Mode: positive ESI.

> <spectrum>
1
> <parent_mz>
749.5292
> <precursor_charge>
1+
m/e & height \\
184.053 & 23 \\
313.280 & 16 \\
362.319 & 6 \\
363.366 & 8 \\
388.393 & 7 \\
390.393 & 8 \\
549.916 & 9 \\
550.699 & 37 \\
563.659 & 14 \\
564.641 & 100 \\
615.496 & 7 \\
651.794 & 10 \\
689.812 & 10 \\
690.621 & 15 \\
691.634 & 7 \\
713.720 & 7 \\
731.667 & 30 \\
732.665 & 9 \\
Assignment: Best ion formula, uncertain: C40H78O10P+. Some main peaks are unassigned, so the spectrum may be mixed. Retention 2853 s.

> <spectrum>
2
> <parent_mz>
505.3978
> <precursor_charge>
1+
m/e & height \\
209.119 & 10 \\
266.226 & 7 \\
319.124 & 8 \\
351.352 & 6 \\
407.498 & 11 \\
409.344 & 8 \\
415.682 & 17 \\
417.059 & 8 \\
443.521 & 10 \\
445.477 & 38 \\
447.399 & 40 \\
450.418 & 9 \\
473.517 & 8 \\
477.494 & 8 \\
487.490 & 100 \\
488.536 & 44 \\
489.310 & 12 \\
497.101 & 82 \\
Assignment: Best ion formula, uncertain: C30H53N2O4+. A better scan would help confirm this. Retention 2865 s.

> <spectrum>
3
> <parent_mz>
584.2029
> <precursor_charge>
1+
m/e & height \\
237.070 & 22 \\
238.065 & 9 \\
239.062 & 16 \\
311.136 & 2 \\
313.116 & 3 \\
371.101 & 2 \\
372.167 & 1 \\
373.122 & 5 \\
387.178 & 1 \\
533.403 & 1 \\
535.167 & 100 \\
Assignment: Tentative formulas, best first: C29H34N3O8S+, score 0.13. Retention 2866 s.

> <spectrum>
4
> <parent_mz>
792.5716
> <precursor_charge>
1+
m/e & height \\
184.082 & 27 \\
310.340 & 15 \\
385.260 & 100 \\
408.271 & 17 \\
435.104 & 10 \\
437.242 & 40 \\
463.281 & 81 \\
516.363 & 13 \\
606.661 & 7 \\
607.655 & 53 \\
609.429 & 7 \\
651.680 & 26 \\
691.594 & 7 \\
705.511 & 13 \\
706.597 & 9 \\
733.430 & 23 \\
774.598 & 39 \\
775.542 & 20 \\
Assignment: Best ion formula, uncertain: C42H83NO10P+. Retention 2869 s.

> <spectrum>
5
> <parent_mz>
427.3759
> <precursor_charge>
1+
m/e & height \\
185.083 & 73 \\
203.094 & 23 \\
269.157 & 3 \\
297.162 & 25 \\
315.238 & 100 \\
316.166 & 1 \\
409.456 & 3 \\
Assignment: Ion formula C26H51O4+; adduct and structure open. A better scan would help confirm this. Some main peaks are unassigned, so the spectrum may be mixed. Retention 2874 s.

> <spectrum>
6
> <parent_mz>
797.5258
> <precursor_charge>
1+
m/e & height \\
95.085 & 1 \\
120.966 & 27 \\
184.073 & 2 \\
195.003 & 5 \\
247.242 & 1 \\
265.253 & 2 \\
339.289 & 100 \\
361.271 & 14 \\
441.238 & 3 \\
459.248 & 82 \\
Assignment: Best ion formula, uncertain: C42H79NaO10P+. Retention 2880 s.
Annotated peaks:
  195.003 C3H9NaO6P+
  339.289 C21H39O3+
  361.271 C21H38NaO3+
  459.248 C21H41NaO7P+

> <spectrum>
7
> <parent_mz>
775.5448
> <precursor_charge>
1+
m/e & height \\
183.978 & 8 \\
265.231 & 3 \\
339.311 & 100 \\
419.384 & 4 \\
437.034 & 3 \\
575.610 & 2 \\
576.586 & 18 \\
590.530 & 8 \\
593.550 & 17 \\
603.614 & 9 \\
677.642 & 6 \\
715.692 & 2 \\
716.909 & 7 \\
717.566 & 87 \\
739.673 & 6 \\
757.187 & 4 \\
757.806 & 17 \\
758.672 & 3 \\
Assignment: Best ion formula, uncertain: C42H80O10P+. A better scan would help confirm this. Some main peaks are unassigned, so the spectrum may be mixed. Retention 2886 s.

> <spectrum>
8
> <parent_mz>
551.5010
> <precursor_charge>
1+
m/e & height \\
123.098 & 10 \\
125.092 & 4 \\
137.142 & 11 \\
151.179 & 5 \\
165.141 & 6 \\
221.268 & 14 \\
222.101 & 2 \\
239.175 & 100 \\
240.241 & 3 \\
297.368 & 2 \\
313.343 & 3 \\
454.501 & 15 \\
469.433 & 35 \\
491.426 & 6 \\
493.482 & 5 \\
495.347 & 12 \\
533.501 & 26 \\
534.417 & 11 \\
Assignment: Ion formula C35H67O4+; adduct and structure open. A better scan would help confirm this. Some main peaks are unassigned, so the spectrum may be mixed. Retention 2888 s.

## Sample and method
Organism or sample type: Homo sapiens
MS platform: LTQ Orbitrap Velos
This injection: material: Calu-3 2B4 cells; time: 3 hours; treatment: MERS-CoV delta4b mutant infection; method: lipidomics, positive mode
Study: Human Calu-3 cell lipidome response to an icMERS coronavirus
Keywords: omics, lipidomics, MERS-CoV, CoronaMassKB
